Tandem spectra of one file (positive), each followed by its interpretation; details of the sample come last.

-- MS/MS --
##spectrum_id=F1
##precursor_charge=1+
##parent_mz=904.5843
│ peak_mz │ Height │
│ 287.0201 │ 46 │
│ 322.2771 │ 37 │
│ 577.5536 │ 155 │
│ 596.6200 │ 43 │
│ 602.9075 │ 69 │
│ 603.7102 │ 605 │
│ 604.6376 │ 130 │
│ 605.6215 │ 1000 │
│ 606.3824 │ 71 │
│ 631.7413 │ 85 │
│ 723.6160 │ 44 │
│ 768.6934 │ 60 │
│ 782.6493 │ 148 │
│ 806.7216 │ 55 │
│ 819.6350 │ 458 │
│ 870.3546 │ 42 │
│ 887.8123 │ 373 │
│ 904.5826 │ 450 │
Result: Best ion formula, uncertain: C47H87NO13P+. Retention 4970 s.

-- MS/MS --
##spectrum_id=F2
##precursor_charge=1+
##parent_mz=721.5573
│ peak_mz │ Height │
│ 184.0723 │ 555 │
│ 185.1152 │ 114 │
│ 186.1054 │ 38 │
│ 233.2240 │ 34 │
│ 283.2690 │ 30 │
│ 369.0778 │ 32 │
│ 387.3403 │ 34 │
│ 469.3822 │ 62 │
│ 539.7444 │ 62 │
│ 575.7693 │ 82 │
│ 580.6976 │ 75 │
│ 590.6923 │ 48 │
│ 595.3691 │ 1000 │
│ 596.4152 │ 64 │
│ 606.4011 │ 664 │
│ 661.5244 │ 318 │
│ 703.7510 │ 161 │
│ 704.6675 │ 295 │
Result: Best ion formula, uncertain: C42H78N2O5P+. This scan alone may not settle the call. Much of the strong signal is not assigned to this ion. Retention 4916 s.

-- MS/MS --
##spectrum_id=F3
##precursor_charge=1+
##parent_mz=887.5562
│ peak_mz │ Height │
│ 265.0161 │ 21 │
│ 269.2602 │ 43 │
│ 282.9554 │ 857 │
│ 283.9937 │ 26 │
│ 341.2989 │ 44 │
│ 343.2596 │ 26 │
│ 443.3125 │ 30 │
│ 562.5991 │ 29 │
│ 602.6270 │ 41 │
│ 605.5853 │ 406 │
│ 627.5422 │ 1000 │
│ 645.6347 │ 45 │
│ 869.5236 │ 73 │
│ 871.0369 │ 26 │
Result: Ion formula C45H85NaO13P+; adduct and structure open. This scan alone may not settle the call. Retention 4784 s.

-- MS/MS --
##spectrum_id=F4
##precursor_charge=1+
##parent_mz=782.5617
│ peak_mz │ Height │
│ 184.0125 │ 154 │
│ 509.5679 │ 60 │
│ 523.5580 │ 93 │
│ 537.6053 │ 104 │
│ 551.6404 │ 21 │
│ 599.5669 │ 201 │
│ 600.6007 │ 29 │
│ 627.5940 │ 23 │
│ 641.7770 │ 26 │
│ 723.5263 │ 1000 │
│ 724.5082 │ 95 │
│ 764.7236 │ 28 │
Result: Best ion formula, uncertain: C44H81NO8P+. This scan alone may not settle the call. (p = 0.82). Retention 4876 s.
Peak formulas, by exact mass: 723.5263 = C42H76O7P+ (C2H5NO lost)

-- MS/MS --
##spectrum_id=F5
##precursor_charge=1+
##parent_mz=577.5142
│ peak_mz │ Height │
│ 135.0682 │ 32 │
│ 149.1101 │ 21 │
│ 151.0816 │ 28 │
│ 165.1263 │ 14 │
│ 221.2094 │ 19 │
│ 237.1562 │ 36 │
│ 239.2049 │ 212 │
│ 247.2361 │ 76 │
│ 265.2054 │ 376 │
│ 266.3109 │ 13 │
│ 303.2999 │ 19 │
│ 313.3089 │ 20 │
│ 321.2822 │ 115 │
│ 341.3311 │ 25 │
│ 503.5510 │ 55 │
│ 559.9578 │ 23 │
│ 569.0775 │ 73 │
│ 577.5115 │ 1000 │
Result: Ion formula C37H69O4+; adduct and structure open. This scan alone may not settle the call. Retention 4783 s.

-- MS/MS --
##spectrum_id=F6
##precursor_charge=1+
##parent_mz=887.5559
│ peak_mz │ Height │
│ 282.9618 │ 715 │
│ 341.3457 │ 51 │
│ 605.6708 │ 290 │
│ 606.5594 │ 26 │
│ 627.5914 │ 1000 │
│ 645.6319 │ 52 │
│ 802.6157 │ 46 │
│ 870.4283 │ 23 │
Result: Best ion formula, uncertain: C47H84O13P+. This scan alone may not settle the call. Retention 4914 s.

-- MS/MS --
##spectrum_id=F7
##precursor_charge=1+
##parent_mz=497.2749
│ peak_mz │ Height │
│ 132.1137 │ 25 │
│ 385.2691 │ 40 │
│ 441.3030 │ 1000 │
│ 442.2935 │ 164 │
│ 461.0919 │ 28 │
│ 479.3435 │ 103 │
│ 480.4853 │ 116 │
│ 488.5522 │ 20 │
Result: Ion formula C28H43NaO4P+; adduct and structure open. Another ion of the same compound would help confirm this. Retention 4941 s.

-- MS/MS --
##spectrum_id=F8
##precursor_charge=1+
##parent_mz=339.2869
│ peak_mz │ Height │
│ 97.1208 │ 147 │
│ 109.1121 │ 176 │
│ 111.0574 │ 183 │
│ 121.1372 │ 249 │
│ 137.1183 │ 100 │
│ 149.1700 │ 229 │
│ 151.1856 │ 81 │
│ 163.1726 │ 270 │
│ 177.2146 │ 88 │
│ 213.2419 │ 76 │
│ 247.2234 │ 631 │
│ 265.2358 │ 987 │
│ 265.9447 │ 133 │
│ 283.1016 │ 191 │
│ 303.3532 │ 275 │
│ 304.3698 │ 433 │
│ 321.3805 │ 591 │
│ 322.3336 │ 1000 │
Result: Best ion formula, uncertain: C21H39O3+. This scan alone may not settle the call. Much of the strong signal is not assigned to this ion. Retention 4832 s.

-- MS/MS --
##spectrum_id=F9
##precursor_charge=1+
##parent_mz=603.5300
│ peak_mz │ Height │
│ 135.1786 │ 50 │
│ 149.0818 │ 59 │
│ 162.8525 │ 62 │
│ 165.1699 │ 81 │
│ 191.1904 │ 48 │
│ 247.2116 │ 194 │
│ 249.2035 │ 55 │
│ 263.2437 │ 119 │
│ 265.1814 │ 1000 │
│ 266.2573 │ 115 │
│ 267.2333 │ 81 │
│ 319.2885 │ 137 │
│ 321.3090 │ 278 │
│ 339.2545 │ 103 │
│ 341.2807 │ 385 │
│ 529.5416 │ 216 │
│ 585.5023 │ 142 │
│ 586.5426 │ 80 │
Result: Ion formula C39H71O4+; adduct and structure open. This scan alone may not settle the call. Retention 4925 s.

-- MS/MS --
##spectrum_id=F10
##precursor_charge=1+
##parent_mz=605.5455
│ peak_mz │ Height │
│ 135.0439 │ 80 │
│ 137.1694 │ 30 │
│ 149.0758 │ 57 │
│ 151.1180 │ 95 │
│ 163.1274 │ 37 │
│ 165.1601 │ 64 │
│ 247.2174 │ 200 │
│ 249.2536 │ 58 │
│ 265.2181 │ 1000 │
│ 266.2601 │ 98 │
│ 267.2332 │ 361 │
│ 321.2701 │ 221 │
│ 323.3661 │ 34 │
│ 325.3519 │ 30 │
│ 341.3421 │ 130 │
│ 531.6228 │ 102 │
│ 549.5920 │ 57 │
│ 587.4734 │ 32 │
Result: Ion formula C39H73O4+; adduct and structure open. This scan alone may not settle the call. Retention 4891 s.

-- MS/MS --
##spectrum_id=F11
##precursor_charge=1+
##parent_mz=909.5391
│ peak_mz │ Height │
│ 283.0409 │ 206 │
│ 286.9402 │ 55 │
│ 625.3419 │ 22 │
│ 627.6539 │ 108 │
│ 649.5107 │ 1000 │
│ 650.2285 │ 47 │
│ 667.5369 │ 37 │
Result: Best ion formula, uncertain: C49H82O13P+. (p = 0.61). Retention 4905 s.
Peak formulas, by exact mass: 649.5107 = C36H74O7P+; 286.9402 = C5H4O12P+; 283.0409 = C5H16O11P+

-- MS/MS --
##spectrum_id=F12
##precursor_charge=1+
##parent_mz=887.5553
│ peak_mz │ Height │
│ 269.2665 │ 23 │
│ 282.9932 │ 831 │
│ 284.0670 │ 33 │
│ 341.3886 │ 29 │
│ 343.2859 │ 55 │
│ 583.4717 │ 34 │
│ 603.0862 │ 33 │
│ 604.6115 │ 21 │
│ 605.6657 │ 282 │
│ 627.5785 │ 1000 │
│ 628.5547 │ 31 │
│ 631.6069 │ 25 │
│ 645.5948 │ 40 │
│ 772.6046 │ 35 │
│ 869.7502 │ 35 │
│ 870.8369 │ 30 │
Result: A weak lead: PI 38:4, C47H83O13P, [M+H]+. This scan alone may not settle the call. (p = 0.64). Retention 4849 s.
Peak formulas, by exact mass: 627.5785 = C39H80O3P+

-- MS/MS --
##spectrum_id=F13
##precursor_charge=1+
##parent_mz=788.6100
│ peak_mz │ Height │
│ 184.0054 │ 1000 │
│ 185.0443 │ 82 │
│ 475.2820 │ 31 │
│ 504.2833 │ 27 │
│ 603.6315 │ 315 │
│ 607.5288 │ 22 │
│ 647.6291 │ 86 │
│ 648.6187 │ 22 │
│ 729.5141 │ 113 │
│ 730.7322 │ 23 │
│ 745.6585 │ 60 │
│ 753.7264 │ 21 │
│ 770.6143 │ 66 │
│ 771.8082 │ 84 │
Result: Best ion formula, uncertain: C44H87NO8P+. (p = 0.64). Retention 4961 s.
Peak formulas, by exact mass: 647.6291 = C43H83O3+

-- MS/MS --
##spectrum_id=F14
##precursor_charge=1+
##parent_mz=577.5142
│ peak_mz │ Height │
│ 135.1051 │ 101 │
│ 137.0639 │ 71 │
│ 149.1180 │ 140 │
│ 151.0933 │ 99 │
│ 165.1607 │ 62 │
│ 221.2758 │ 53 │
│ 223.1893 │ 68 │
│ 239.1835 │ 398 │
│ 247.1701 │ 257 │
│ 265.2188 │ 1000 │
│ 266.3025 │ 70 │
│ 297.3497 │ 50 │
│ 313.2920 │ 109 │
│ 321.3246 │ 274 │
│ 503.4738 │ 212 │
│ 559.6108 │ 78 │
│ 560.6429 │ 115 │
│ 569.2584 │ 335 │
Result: Best ion formula, uncertain: C37H69O4+. This scan alone may not settle the call. Retention 4913 s.

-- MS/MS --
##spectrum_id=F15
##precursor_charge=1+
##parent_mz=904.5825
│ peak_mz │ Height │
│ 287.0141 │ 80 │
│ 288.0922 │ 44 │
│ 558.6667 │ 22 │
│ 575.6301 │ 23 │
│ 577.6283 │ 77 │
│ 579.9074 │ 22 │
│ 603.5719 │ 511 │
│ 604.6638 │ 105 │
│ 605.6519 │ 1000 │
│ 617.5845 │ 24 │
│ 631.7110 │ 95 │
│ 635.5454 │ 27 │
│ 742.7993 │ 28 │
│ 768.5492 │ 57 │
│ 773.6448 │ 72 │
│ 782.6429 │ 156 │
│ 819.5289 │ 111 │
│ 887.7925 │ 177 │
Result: Best ion formula, uncertain: C47H87NO13P+. Retention 4772 s.

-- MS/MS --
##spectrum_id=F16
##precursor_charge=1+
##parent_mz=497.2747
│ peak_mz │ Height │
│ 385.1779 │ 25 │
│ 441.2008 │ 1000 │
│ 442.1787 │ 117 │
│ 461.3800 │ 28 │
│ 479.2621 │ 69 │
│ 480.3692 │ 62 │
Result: Ion formula C28H43NaO4P+; adduct and structure open. Another ion of the same compound would help confirm this. Much of the strong signal is not assigned to this ion. Retention 4866 s.

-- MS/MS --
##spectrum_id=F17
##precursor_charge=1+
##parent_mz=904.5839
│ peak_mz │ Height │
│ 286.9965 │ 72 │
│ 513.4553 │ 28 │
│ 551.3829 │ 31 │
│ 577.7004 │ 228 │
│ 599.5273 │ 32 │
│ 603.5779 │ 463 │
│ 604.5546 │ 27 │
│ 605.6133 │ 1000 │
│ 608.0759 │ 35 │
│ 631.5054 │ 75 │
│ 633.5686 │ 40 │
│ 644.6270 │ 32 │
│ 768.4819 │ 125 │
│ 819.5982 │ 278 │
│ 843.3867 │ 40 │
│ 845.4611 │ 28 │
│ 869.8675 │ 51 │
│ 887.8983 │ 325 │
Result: Best ion formula, uncertain: C47H87NO13P+. Retention 4902 s.

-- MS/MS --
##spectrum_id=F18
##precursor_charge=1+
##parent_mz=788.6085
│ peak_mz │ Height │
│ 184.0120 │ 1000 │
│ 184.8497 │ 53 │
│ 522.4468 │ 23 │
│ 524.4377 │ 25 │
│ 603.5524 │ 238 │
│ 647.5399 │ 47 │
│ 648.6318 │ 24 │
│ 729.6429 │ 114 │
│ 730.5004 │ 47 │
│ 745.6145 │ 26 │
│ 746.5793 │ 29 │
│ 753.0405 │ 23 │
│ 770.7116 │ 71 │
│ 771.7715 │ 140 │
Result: Best ion formula, uncertain: C44H87NO8P+. This scan alone may not settle the call. (p = 0.87). Retention 4831 s.

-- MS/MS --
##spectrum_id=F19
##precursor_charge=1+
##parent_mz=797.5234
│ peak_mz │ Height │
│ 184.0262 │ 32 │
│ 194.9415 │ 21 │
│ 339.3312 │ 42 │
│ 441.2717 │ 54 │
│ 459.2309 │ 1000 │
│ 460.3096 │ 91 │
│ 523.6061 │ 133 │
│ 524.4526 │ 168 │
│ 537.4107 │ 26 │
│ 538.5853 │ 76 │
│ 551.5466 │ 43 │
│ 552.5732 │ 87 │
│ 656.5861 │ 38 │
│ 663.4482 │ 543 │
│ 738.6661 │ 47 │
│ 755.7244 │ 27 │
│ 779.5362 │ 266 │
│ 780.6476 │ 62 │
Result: Likely formula C42H79O10P ([M+Na]+, ion C42H79NaO10P+). Likely class: Glycerophospholipids. This scan alone may not settle the call. (p = 0.74). Retention 4897 s.
Peak formulas, by exact mass: 524.4526 = C34H61NaO2+•; 459.2309 = C19H40O10P+

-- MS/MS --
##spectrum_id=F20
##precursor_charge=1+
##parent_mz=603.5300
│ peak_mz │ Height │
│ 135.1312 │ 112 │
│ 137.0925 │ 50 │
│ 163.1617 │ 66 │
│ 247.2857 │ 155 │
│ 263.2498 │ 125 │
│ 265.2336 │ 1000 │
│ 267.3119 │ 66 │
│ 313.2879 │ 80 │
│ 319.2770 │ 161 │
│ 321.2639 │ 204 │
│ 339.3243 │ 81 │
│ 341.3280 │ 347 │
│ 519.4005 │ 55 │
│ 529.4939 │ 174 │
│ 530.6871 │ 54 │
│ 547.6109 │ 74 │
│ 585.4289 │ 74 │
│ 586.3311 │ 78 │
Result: Best ion formula, uncertain: C39H71O4+. This scan alone may not settle the call. Retention 4865 s.

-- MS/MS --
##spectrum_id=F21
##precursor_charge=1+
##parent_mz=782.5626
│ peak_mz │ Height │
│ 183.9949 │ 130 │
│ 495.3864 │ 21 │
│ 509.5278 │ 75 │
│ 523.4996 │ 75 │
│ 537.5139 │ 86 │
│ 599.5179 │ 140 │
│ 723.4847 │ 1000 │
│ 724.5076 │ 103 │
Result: Best ion formula, uncertain: C42H82NNaO8P+. Likely class: Glycerophospholipids. (p = 0.70). Retention 4975 s.
Peak formulas, by exact mass: 723.4847 = C39H73NaO8P+ (C3H9N lost)

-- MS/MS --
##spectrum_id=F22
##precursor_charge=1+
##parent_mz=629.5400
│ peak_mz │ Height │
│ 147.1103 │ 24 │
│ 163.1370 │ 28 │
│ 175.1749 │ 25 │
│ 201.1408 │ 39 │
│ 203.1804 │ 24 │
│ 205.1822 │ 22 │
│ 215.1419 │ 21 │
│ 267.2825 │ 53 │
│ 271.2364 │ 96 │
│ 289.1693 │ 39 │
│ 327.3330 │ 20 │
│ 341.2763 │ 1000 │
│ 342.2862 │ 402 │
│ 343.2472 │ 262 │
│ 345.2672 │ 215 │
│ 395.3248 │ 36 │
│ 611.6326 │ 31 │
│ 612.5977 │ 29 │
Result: Tentative formulas, best first: C36H73N2O6+ 0.13. Retention 4837 s.

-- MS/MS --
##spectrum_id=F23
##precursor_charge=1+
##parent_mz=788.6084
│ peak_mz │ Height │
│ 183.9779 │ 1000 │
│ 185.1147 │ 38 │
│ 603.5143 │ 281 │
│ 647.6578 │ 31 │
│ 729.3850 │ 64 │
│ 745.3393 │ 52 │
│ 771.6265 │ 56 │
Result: A weak lead: PC 36:1, C44H86NO8P, [M+H]+. (p = 0.58). Retention 4896 s.

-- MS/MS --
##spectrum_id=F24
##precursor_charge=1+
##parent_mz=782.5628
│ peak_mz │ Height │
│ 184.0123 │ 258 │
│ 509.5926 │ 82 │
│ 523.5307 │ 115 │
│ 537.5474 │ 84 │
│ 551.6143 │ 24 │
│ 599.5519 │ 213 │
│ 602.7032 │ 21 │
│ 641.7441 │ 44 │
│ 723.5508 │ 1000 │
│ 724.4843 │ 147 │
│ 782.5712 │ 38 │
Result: Probably PC 34:1, C42H82NO8P, as [M+Na]+. This scan alone may not settle the call. (p = 0.85). Retention 4811 s.
Peak formulas, by exact mass: 724.4843 = C38H72NNaO8P+ (C4H10 lost); 184.0123 = C5H8NNaO3P+

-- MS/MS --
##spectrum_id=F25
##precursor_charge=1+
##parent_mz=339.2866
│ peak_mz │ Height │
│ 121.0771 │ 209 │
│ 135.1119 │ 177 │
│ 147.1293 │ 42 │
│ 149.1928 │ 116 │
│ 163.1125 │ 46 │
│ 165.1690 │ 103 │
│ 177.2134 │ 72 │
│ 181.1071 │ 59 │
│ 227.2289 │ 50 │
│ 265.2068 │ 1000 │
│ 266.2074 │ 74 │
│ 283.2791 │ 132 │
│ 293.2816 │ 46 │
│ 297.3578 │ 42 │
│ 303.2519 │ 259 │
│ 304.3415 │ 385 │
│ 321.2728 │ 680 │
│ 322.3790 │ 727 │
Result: Ion formula C21H39O3+; adduct and structure open. This scan alone may not settle the call. Much of the strong signal is not assigned to this ion. Retention 4921 s.

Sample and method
Species: Homo sapiens
Acquired on: LTQ Orbitrap Velos
Preparation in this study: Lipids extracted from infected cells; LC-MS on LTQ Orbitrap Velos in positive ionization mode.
Sample: dose: MOI 5; strain: 2B4; method: lipidomics, positive ionization, LTQ Orbitrap Velos; treatment: mock infection; time: 12 h post-infection; material: cells
Project: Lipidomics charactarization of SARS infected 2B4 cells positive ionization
Tags: proteomics
Repository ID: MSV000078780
